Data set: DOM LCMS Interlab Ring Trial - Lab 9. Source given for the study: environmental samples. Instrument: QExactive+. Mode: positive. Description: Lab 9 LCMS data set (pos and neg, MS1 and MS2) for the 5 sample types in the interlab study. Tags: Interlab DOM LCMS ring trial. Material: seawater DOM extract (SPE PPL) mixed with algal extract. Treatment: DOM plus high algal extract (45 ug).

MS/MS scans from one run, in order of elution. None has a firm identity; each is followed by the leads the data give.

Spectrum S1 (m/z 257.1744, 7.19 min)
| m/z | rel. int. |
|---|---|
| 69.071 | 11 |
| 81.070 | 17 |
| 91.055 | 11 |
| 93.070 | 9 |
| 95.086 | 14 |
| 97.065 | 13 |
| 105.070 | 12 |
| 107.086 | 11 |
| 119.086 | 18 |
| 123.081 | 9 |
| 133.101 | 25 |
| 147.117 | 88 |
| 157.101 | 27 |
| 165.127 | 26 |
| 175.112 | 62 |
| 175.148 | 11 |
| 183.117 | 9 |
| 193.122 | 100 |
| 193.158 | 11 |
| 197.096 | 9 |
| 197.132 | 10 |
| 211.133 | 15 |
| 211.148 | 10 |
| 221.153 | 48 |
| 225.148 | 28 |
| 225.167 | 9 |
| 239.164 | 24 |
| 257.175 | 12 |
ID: Ion C14H25O4+, likely [M+H]+ of C14H24O4; structure open. (p = 0.81).
Peak formulas, by exact mass: m/z 69.071 C5H9+ | m/z 81.070 C6H9+ | m/z 91.055 C7H7+ | m/z 93.070 C7H9+ | m/z 95.086 C7H11+ | m/z 97.065 C6H9O+ | m/z 105.070 C8H9+ | m/z 107.086 C8H11+ | m/z 119.086 C9H11+ | m/z 123.081 C8H11O+ | m/z 133.101 C10H13+ | m/z 147.117 C11H15+ | m/z 157.101 C12H13+ | m/z 165.127 C11H17O+ | m/z 175.112 C12H15O+ | m/z 175.148 C13H19+ | m/z 193.122 C12H17O2+ | m/z 193.158 C13H21O+ | m/z 211.133 C12H19O3+ | m/z 221.153 C14H21O2+ | m/z 225.148 C13H21O3+ | m/z 239.164 C14H23O3+ | m/z 257.175 C14H25O4+ precursor

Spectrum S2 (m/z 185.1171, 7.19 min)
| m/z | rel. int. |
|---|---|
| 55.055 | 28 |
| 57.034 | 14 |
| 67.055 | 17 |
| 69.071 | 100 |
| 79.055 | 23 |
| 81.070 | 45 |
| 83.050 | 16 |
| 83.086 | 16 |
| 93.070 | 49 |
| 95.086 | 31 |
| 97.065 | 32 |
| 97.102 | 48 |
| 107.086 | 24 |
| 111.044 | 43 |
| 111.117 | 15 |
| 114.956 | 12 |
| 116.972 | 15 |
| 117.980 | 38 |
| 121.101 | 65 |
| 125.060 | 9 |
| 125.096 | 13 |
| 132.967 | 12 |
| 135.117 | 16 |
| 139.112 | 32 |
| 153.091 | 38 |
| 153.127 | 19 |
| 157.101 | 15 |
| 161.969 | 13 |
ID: Ion C10H17O3+, likely [M+H]+ of C10H16O3; structure open. (p = 0.76).
Peak formulas, by exact mass: m/z 55.055 C4H7+ | m/z 57.034 C3H5O+ | m/z 67.055 C5H7+ | m/z 69.071 C5H9+ | m/z 79.055 C6H7+ | m/z 81.070 C6H9+ | m/z 83.050 C5H7O+ | m/z 83.086 C6H11+ | m/z 93.070 C7H9+ | m/z 95.086 C7H11+ | m/z 97.065 C6H9O+ | m/z 97.102 C7H13+ | m/z 107.086 C8H11+ | m/z 111.044 C6H7O2+ | m/z 111.117 C8H15+ | m/z 121.101 C9H13+ | m/z 125.060 C7H9O2+ | m/z 125.096 C8H13O+ | m/z 139.112 C9H15O+ | m/z 153.091 C9H13O2+
Possible structures (probability): Sebacic acid, O=C(O)CCCCCCCCC(=O)O as [M+H-H2O]+: 18% | oxacycloundecane-2,11-dione, O=C1CCCCCCCCC(=O)O1 as [M+H]+: 3% | something else: 79%

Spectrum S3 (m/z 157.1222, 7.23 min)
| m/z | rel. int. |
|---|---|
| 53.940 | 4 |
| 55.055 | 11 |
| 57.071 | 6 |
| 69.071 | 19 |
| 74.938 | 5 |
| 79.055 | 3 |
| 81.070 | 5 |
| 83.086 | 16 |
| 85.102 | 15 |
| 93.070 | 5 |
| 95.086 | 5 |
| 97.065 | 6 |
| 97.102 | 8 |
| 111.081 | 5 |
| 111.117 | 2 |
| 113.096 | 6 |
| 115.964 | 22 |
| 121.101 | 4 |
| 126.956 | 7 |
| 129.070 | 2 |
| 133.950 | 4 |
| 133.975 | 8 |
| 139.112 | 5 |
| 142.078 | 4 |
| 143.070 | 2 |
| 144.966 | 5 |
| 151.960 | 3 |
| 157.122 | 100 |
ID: Ion formula C9H17O2+; adduct and structure open. (p = 0.99).
Peak formulas, by exact mass: m/z 55.055 C4H7+ | m/z 57.071 C4H9+ | m/z 69.071 C5H9+ | m/z 79.055 C6H7+ | m/z 81.070 C6H9+ | m/z 83.086 C6H11+ | m/z 85.102 C6H13+ | m/z 93.070 C7H9+ | m/z 95.086 C7H11+ | m/z 97.065 C6H9O+ | m/z 97.102 C7H13+ | m/z 111.081 C7H11O+ | m/z 111.117 C8H15+ | m/z 113.096 C7H13O+ | m/z 121.101 C9H13+ | m/z 139.112 C9H15O+ | m/z 157.122 C9H17O2+ precursor

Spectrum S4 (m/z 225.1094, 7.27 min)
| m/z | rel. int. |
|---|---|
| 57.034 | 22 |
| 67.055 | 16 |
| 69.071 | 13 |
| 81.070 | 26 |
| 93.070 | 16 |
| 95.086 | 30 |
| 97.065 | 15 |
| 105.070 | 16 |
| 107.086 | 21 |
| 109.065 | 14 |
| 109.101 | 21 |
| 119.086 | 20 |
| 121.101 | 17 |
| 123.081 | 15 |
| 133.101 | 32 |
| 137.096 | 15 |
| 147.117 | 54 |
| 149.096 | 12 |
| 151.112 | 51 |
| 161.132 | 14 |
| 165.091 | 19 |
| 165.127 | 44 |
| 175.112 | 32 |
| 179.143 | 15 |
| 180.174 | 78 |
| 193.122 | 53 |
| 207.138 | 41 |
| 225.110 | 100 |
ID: Ion C10H18NaO4+, likely [M+Na]+ of C10H18O4; structure open. (p = 0.73).
Peak formulas, by exact mass: m/z 57.034 C3H5O+ | m/z 67.055 C5H7+ | m/z 69.071 C5H9+ | m/z 81.070 C6H9+ | m/z 93.070 C7H9+ | m/z 95.086 C7H11+ | m/z 97.065 C6H9O+ | m/z 105.070 C8H9+ | m/z 107.086 C8H11+ | m/z 109.065 C7H9O+ | m/z 109.101 C8H13+ | m/z 119.086 C9H11+ | m/z 121.101 C9H13+ | m/z 123.081 C8H11O+ | m/z 133.101 C10H13+ | m/z 137.096 C9H13O+ | m/z 149.096 C10H13O+ | m/z 151.112 C10H15O+ | m/z 165.091 C10H13O2+ | m/z 225.110 C10H18NaO4+ precursor

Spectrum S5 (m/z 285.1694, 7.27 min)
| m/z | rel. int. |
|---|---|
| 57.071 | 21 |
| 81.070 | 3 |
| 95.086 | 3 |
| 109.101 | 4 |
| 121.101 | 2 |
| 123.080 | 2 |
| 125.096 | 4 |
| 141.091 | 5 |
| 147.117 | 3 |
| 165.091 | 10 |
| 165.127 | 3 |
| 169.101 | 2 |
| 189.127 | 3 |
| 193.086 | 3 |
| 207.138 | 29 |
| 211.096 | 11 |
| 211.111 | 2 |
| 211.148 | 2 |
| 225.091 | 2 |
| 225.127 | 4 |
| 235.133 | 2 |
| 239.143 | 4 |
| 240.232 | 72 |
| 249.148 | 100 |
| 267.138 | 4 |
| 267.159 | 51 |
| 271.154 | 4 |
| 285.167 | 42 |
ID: Ion C15H25O5+, likely [M+H]+ of C15H24O5; structure open. (p = 0.81).
Peak formulas, by exact mass: m/z 57.071 C4H9+ | m/z 141.091 C8H13O2+ | m/z 165.091 C10H13O2+ | m/z 207.138 C13H19O2+ | m/z 211.096 C11H15O4+ | m/z 249.148 C15H21O3+ | m/z 267.159 C15H23O4+ | m/z 285.167 C15H25O5+ precursor

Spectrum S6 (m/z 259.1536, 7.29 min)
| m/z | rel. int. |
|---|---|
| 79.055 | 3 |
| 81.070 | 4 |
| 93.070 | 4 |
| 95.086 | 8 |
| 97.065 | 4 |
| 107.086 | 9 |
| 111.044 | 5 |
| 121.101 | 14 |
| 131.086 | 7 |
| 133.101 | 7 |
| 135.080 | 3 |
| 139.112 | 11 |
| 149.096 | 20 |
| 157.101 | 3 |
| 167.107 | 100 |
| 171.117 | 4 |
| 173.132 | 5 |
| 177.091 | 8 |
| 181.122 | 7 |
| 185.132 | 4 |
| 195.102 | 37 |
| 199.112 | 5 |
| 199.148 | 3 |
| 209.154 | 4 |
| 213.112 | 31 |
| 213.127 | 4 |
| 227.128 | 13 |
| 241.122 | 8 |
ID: Tentatively dimethyl 4-oxoundecanedioate, COC(=O)CCCCCCC(=O)CCC(=O)OC or a related isomer (C13H22O5, [M+H]+). (p = 0.50).
Peak formulas, by exact mass: m/z 81.070 C6H9+ | m/z 93.070 C7H9+ | m/z 95.086 C7H11+ | m/z 107.086 C8H11+ | m/z 111.044 C6H7O2+ | m/z 121.101 C9H13+ | m/z 131.086 C10H11+ | m/z 133.101 C10H13+ | m/z 139.112 C9H15O+ | m/z 149.096 C10H13O+ | m/z 167.107 C10H15O2+ | m/z 177.091 C11H13O2+ | m/z 181.122 C11H17O2+ | m/z 195.102 C11H15O3+ | m/z 213.112 C11H17O4+ | m/z 227.128 C12H19O4+
Possible structures for C13H22O5 [M+H]+ (probability): dimethyl 4-oxoundecanedioate, COC(=O)CCCCCCC(=O)CCC(=O)OC: 14% | something else: 86%

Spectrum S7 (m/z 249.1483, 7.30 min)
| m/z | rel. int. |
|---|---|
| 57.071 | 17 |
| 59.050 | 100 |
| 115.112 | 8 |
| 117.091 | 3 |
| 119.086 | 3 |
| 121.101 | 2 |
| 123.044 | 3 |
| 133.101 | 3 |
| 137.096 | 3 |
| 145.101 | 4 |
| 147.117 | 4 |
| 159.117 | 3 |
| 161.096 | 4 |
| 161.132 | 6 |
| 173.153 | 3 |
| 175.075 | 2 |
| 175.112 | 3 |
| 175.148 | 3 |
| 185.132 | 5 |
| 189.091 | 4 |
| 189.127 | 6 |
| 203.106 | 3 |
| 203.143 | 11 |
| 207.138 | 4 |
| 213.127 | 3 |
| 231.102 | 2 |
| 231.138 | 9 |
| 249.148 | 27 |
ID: Ion C15H21O3+, likely [M+H]+ of C15H20O3; structure open. (p = 0.88).
Peak formulas, by exact mass: m/z 57.071 C4H9+ | m/z 59.050 C3H7O+ | m/z 115.112 C7H15O+ | m/z 147.117 C11H15+ | m/z 161.096 C11H13O+ | m/z 161.132 C12H17+ | m/z 185.132 C14H17+ | m/z 189.127 C13H17O+ | m/z 203.143 C14H19O+ | m/z 231.138 C15H19O2+ | m/z 249.148 C15H21O3+ precursor

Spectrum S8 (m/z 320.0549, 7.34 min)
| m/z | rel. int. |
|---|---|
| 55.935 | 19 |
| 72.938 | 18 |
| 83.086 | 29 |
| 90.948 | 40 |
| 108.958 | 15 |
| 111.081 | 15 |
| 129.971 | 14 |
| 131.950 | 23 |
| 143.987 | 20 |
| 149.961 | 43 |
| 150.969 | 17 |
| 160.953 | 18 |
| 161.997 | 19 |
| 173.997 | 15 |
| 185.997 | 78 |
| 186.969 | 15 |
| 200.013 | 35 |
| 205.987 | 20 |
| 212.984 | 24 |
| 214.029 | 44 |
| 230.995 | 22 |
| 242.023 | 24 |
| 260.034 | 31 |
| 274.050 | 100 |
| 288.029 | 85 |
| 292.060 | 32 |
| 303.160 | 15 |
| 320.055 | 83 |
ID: Reads as iron adduct ion (FeC11H20O7+). (p = 0.84)

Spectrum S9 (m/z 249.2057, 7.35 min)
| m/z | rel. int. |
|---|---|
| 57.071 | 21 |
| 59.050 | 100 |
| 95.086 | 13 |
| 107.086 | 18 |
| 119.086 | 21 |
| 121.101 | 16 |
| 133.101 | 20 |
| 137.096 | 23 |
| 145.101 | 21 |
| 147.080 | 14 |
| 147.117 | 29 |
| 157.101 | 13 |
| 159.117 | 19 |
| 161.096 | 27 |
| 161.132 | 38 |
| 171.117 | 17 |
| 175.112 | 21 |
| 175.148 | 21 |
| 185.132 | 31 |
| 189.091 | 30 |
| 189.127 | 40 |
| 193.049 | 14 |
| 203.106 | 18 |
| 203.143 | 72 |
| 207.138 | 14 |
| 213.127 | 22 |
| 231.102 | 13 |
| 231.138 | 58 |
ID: Ion formula C13H29O4+; adduct and structure open. A better scan would help confirm this.

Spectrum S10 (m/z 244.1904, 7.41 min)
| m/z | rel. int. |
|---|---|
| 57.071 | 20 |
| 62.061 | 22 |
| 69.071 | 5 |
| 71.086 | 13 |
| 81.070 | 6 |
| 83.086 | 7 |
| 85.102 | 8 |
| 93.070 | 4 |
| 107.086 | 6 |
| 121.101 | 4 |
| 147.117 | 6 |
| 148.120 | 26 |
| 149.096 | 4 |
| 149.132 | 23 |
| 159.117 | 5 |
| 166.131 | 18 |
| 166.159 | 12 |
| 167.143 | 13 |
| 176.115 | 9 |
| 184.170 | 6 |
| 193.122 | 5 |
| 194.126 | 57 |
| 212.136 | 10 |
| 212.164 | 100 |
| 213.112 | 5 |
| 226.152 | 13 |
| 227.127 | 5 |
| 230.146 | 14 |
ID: Tentative composition C13H26NO3+. (p = 0.79).
Peak formulas, by exact mass: m/z 57.071 C4H9+ | m/z 62.061 C2H8NO+ | m/z 69.071 C5H9+ | m/z 71.086 C5H11+ | m/z 81.070 C6H9+ | m/z 83.086 C6H11+ | m/z 85.102 C6H13+ | m/z 93.070 C7H9+ | m/z 107.086 C8H11+ | m/z 121.101 C9H13+ | m/z 147.117 C11H15+ | m/z 149.096 C10H13O+ | m/z 149.132 C11H17+ | m/z 159.117 C12H15+ | m/z 166.159 C11H20N+ | m/z 167.143 C11H19O+ | m/z 184.170 C11H22NO+ | m/z 212.164 C12H22NO2+

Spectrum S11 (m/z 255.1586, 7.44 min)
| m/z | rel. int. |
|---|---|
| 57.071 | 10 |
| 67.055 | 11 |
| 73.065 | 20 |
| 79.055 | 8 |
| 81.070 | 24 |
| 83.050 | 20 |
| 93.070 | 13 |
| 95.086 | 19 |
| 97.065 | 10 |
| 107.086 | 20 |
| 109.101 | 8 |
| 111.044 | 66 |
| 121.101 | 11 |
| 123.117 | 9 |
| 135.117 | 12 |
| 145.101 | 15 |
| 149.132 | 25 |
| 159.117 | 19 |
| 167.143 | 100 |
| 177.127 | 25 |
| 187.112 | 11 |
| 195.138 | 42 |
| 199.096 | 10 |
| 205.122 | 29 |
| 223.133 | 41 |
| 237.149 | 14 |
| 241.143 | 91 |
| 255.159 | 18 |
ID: Ion C14H23O4+, likely [M+H]+ of C14H22O4; structure open. (p = 0.81).
Peak formulas, by exact mass: m/z 57.071 C4H9+ | m/z 67.055 C5H7+ | m/z 73.065 C4H9O+ | m/z 79.055 C6H7+ | m/z 81.070 C6H9+ | m/z 83.050 C5H7O+ | m/z 93.070 C7H9+ | m/z 95.086 C7H11+ | m/z 97.065 C6H9O+ | m/z 107.086 C8H11+ | m/z 109.101 C8H13+ | m/z 111.044 C6H7O2+ | m/z 121.101 C9H13+ | m/z 123.117 C9H15+ | m/z 135.117 C10H15+ | m/z 145.101 C11H13+ | m/z 149.132 C11H17+ | m/z 159.117 C12H15+ | m/z 167.143 C11H19O+ | m/z 177.127 C12H17O+ | m/z 187.112 C13H15O+ | m/z 195.138 C12H19O2+ | m/z 199.096 C10H15O4+ | m/z 205.122 C13H17O2+ | m/z 223.133 C13H19O3+ | m/z 237.149 C14H21O3+ | m/z 241.143 C13H21O4+ | m/z 255.159 C14H23O4+ precursor

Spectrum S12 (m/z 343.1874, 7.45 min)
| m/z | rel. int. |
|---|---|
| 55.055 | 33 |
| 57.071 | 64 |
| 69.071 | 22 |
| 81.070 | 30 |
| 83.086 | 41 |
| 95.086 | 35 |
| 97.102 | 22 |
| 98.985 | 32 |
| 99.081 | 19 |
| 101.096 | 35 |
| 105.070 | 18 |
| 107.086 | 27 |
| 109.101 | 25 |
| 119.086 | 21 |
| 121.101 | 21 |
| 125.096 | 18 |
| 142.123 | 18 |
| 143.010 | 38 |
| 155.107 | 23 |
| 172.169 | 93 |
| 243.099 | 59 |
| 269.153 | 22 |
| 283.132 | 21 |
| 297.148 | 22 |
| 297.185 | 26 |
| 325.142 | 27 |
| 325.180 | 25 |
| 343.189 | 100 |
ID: Ion C14H32O7P+, likely [M+H]+ of C14H31O7P; structure open. A better scan would help confirm this. (p = 0.74).
Peak formulas, by exact mass: m/z 55.055 C4H7+ | m/z 57.071 C4H9+ | m/z 69.071 C5H9+ | m/z 81.070 C6H9+ | m/z 83.086 C6H11+ | m/z 95.086 C7H11+ | m/z 97.102 C7H13+ | m/z 98.985 H4O4P+ | m/z 99.081 C6H11O+ | m/z 101.096 C6H13O+ | m/z 105.070 C8H9+ | m/z 107.086 C8H11+ | m/z 109.101 C8H13+ | m/z 119.086 C9H11+ | m/z 121.101 C9H13+ | m/z 125.096 C8H13O+ | m/z 143.010 C2H8O5P+ | m/z 155.107 C9H15O2+ | m/z 243.099 C8H20O6P+ | m/z 343.189 C14H32O7P+ precursor
Possible structures for C14H31O7P [M+H]+ (probability): bis(2-butoxyethyl) 2-hydroxyethyl phosphate, CCCCOCCOP(=O)(OCCO)OCCOCCCC: 21% | something else: 79%

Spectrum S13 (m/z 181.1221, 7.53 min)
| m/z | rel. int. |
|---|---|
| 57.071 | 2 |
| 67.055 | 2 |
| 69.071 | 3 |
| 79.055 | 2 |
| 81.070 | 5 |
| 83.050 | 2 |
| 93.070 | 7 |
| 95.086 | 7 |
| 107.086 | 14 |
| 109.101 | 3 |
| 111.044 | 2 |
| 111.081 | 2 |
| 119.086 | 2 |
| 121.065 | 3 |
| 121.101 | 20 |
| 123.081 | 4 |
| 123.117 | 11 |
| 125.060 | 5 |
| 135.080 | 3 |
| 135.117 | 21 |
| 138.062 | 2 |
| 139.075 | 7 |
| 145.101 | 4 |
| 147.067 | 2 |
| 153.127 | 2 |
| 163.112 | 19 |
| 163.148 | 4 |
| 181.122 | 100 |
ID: Likely Dihydroactinidiolide, CC1(C)CCCC2(C)OC(=O)C=C12 (C11H16O2, [M+H]+). (p = 0.81).
Peak formulas, by exact mass: m/z 57.071 C4H9+ | m/z 67.055 C5H7+ | m/z 69.071 C5H9+ | m/z 79.055 C6H7+ | m/z 81.070 C6H9+ | m/z 83.050 C5H7O+ | m/z 93.070 C7H9+ | m/z 95.086 C7H11+ | m/z 107.086 C8H11+ | m/z 109.101 C8H13+ | m/z 111.044 C6H7O2+ | m/z 111.081 C7H11O+ | m/z 119.086 C9H11+ | m/z 121.065 C8H9O+ | m/z 121.101 C9H13+ | m/z 123.081 C8H11O+ | m/z 123.117 C9H15+ | m/z 125.060 C7H9O2+ | m/z 135.080 C9H11O+ | m/z 135.117 C10H15+ | m/z 139.075 C8H11O2+ | m/z 145.101 C11H13+ | m/z 153.127 C10H17O+ | m/z 163.112 C11H15O+ | m/z 181.122 C11H17O2+ precursor
Possible structures for C11H16O2 [M+H]+ (probability): Dihydroactinidiolide, CC1(C)CCCC2(C)OC(=O)C=C12: 81% | something else: 19%

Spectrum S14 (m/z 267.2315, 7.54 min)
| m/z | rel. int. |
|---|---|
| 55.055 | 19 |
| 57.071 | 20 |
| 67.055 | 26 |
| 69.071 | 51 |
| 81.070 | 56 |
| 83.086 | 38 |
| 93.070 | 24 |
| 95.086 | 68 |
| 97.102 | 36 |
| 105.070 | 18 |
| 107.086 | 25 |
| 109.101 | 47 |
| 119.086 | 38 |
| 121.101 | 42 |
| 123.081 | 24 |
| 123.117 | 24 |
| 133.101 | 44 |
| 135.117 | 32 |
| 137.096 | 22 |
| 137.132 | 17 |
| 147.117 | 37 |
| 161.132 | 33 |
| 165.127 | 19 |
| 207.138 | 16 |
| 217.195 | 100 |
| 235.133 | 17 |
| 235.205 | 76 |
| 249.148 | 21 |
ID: A weak lead: FA 16:1;O methyl ester, C17H32O3, [M+H-H2O]+. (p = 0.55).
Peak formulas, by exact mass: m/z 55.055 C4H7+ | m/z 57.071 C4H9+ | m/z 67.055 C5H7+ | m/z 69.071 C5H9+ | m/z 81.070 C6H9+ | m/z 83.086 C6H11+ | m/z 93.070 C7H9+ | m/z 95.086 C7H11+ | m/z 97.102 C7H13+ | m/z 105.070 C8H9+ | m/z 107.086 C8H11+ | m/z 109.101 C8H13+ | m/z 119.086 C9H11+ | m/z 121.101 C9H13+ | m/z 123.081 C8H11O+ | m/z 123.117 C9H15+ | m/z 133.101 C10H13+ | m/z 135.117 C10H15+ | m/z 137.096 C9H13O+ | m/z 137.132 C10H17+ | m/z 165.127 C11H17O+ | m/z 217.195 C16H25+ | m/z 235.205 C16H27O+

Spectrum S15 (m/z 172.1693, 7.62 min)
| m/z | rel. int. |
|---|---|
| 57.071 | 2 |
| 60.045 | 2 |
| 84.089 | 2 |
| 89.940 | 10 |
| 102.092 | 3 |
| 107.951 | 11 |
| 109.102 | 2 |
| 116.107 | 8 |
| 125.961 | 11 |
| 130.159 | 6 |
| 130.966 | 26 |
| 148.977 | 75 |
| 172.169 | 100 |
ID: Tentative composition C10H22NO+. Some main peaks are unassigned, so the spectrum may be mixed.

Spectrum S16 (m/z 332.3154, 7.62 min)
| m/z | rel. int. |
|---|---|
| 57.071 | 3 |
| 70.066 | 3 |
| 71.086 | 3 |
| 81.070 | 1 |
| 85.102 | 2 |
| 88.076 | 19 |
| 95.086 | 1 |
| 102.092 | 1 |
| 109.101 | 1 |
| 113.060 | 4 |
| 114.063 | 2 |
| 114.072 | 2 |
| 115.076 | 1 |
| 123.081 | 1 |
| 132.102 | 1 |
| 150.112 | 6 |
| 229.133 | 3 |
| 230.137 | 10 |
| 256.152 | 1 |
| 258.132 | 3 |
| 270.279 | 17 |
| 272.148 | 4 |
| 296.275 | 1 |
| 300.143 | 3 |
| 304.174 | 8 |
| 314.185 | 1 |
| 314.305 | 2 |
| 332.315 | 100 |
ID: Ion C19H42NO3+, likely [M+H]+ of C19H41NO3; structure open. (p = 0.83).
Peak formulas, by exact mass: m/z 57.071 C4H9+ | m/z 70.066 C4H8N+ | m/z 71.086 C5H11+ | m/z 81.070 C6H9+ | m/z 85.102 C6H13+ | m/z 88.076 C4H10NO+ | m/z 113.060 C6H9O2+ | m/z 132.102 C6H14NO2+ | m/z 150.112 C6H16NO3+ | m/z 270.279 C17H36NO+ | m/z 332.315 C19H42NO3+ precursor
Possible structures for C19H41NO3 [M+H]+ (probability): CCCCCCCCCCCCCN(CCO)CCOCCO (in silico): 18% | something else: 82%

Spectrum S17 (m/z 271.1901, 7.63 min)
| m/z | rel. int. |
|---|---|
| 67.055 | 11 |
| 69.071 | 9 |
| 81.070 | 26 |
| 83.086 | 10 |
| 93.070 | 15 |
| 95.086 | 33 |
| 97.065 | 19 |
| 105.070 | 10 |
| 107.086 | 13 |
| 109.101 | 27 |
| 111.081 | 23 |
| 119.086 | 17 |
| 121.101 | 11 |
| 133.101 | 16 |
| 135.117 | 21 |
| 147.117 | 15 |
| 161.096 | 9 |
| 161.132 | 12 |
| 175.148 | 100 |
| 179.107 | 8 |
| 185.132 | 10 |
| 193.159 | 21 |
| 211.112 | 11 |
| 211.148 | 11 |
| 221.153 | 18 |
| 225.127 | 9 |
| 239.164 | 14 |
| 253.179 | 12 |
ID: Ion C15H27O4+, likely [M+H]+ of C15H26O4; structure open. (p = 0.86).
Peak formulas, by exact mass: m/z 67.055 C5H7+ | m/z 69.071 C5H9+ | m/z 81.070 C6H9+ | m/z 83.086 C6H11+ | m/z 93.070 C7H9+ | m/z 95.086 C7H11+ | m/z 97.065 C6H9O+ | m/z 105.070 C8H9+ | m/z 107.086 C8H11+ | m/z 109.101 C8H13+ | m/z 111.081 C7H11O+ | m/z 119.086 C9H11+ | m/z 121.101 C9H13+ | m/z 133.101 C10H13+ | m/z 135.117 C10H15+ | m/z 147.117 C11H15+ | m/z 161.132 C12H17+ | m/z 175.148 C13H19+ | m/z 185.132 C14H17+ | m/z 193.159 C13H21O+ | m/z 221.153 C14H21O2+ | m/z 239.164 C14H23O3+

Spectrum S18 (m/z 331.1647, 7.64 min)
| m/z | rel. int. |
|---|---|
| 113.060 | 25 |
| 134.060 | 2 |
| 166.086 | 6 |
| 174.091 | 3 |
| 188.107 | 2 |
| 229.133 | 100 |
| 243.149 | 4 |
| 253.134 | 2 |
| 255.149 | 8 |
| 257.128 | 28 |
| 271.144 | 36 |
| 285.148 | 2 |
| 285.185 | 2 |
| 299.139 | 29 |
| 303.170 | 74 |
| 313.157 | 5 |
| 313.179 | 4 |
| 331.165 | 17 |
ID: Ion C18H23N2O4+, likely [M+H]+ of C18H22N2O4; structure open. (p = 0.86).
Peak formulas, by exact mass: m/z 113.060 C6H9O2+ | m/z 166.086 C9H12NO2+ | m/z 229.133 C14H17N2O+ | m/z 255.149 C16H19N2O+ | m/z 257.128 C15H17N2O2+ | m/z 271.144 C16H19N2O2+ | m/z 299.139 C17H19N2O3+ | m/z 303.170 C17H23N2O3+ | m/z 331.165 C18H23N2O4+ precursor
Possible structures for C18H22N2O4 [M+H]+ (probability): CCC1=C(C)C(=O)NC1=Cc1[nH]c(C=O)c(CCC(=O)OC)c1C: 30% | CCC1=C(C)C(=Cc2[nH]c(C=O)c(CCC(=O)OC)c2C)NC1=O: 5% | something else: 65%

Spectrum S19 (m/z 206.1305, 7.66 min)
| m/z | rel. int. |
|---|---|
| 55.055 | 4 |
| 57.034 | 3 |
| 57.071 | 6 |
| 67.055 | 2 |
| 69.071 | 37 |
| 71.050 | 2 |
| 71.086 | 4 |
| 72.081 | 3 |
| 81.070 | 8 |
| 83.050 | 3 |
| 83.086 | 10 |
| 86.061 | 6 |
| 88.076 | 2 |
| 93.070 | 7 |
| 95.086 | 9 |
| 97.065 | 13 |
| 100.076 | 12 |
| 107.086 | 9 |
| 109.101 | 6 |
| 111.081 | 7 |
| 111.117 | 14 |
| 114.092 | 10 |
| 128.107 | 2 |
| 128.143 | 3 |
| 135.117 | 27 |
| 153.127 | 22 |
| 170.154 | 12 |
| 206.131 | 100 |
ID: Mass differences fit HCl to 170.154. Fragments with one fitting formula: 153.127 C10H17O+, 135.117 C10H15+, 128.143 C8H18N+, 128.107 C7H14NO+, 114.092 C6H12NO+, 111.117 C8H15+, 111.081 C7H11O+, 109.101 C8H13+, 107.086 C8H11+, 100.076 C5H10NO+, 97.065 C6H9O+, 95.086 C7H11+, 93.070 C7H9+, 88.076 C4H10NO+, 86.061 C4H8NO+, 83.086 C6H11+, 83.050 C5H7O+, 81.070 C6H9+, 72.081 C4H10N+.
